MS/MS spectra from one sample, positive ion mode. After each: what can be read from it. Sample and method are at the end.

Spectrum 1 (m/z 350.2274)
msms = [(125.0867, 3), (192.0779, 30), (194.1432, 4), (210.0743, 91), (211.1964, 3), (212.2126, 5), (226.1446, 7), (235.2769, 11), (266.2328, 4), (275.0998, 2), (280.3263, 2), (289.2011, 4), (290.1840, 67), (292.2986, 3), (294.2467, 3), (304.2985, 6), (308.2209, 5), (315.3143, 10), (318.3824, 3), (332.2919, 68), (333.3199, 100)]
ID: Ion formula probably C18H33NNaO4+. This scan alone may not settle the call. tR 18.7 min.

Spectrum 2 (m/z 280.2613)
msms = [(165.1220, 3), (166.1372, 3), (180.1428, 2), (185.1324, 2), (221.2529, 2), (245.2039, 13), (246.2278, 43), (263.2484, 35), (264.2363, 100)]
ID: Ion formula probably C18H34NO+. This scan alone may not settle the call. Much of the strong signal is not assigned to this ion. tR 14.6 min.

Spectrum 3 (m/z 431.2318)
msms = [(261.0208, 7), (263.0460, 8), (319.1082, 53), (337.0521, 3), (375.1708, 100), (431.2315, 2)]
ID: Mass differences fit C4H8 to 375.1708. Ranked ion formulas (unconfirmed): C25H36O4P+, score 0.13. tR 3.0 min.

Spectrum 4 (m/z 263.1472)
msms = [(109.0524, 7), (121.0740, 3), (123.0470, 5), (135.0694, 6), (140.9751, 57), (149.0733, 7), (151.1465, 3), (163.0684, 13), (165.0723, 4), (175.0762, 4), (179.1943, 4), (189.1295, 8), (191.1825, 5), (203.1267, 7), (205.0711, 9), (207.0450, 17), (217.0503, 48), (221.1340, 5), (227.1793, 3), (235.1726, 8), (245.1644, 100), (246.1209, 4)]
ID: Composition C12H23O6+; not identified further. This ion alone may not settle the call. Much of the strong signal is not assigned to this ion. tR 9.3 min.

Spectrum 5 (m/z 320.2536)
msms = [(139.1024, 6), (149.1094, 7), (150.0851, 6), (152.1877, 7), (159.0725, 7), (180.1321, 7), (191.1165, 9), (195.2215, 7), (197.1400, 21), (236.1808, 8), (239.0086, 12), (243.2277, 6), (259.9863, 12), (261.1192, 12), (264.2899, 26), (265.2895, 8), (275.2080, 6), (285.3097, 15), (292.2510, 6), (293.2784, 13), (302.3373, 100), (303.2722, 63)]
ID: Ion formula probably C18H35NNaO2+. This ion alone may not settle the call. tR 17.3 min.

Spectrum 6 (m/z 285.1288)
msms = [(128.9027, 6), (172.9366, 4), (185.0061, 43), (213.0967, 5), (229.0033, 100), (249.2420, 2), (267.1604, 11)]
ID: Composition C12H22NaO6+; not identified further. This scan alone may not settle the call. Much of the strong signal is not assigned to this ion. tR 9.4 min.

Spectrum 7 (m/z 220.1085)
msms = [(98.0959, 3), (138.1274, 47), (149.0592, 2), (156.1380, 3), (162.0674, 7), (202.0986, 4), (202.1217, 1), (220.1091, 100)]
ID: By mass alone: 156.1380 C9H18NO+, 138.1274 C9H16N+, 98.0959 C6H12N+. Ranked ion formulas (unconfirmed): C10H19ClNO2+, score 0.14. tR 4.3 min.

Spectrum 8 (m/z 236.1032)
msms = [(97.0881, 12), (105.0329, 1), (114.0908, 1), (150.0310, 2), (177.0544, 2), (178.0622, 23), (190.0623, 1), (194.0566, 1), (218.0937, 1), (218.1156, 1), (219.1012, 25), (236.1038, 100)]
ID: Ranked ion formulas (unconfirmed): C14H15NNaO+, score 0.13. tR 3.1 min.

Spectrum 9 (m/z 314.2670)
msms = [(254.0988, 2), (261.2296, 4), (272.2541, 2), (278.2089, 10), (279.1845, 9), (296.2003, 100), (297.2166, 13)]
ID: Ion formula probably C18H36NO3+. This ion alone may not settle the call. Much of the strong signal is not assigned to this ion. tR 10.6 min.

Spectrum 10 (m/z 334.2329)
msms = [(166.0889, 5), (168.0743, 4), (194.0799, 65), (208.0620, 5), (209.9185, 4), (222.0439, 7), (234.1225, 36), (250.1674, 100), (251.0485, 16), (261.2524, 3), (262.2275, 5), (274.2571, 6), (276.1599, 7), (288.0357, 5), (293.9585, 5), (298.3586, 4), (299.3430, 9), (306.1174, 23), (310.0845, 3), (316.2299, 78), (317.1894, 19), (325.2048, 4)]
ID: Composition C18H33NNaO3+; not identified further. This ion alone may not settle the call. tR 9.0 min.

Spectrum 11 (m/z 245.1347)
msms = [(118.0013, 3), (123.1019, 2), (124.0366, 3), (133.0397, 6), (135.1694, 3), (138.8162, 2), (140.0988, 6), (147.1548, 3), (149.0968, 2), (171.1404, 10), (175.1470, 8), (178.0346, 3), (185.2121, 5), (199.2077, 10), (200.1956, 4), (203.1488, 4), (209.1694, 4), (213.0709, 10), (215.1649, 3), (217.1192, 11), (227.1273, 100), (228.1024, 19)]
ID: Ion formula probably C10H22NaO5+. This ion alone may not settle the call. tR 4.1 min.

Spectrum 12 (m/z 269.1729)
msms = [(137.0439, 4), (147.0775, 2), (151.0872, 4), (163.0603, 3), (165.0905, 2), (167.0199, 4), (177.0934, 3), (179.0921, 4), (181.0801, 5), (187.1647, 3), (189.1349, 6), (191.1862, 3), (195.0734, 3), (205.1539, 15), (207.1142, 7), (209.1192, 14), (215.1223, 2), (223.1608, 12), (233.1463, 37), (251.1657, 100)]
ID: Composition C15H25O4+; not identified further. This scan alone may not settle the call. tR 2.9 min.

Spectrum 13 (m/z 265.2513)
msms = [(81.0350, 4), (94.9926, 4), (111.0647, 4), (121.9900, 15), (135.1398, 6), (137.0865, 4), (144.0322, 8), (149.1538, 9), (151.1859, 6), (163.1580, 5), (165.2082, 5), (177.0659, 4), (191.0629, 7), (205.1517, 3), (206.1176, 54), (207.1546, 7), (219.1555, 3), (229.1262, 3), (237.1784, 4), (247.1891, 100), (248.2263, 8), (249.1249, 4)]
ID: Ion formula probably C18H33O+. This scan alone may not settle the call. Much of the strong signal is not assigned to this ion. tR 3.8 min.

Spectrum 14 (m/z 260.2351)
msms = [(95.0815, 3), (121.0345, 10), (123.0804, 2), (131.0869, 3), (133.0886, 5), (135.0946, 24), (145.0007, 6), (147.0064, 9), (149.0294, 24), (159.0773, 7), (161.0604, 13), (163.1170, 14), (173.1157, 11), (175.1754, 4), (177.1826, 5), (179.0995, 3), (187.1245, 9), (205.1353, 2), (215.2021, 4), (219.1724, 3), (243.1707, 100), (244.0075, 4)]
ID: Ion formula probably C18H30N+. This ion alone may not settle the call. Much of the strong signal is not assigned to this ion. tR 18.8 min.

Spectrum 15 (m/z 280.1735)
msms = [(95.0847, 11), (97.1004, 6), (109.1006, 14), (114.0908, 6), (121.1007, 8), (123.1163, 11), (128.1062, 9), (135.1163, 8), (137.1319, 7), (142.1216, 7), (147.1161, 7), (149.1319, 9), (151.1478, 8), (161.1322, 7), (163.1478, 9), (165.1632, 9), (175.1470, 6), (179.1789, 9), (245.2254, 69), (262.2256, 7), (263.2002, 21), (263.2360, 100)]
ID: By mass alone: 165.1632 C12H21+, 163.1478 C12H19+, 161.1322 C12H17+, 151.1478 C11H19+, 149.1319 C11H17+, 147.1161 C11H15+, 137.1319 C10H17+, 135.1163 C10H15+, 123.1163 C9H15+, 121.1007 C9H13+, 114.0908 C6H12NO+, 109.1006 C8H13+, 97.1004 C7H13+, 95.0847 C7H11+. tR 8.9 min.

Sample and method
Species: Homo sapiens
Mass spectrometer: LTQ Orbitrap Velos
Material: Calu-3 2B4 cells
Treatment: icMERS-CoV infection
Time: 24 hours
Method: lipidomics, positive mode
Dataset: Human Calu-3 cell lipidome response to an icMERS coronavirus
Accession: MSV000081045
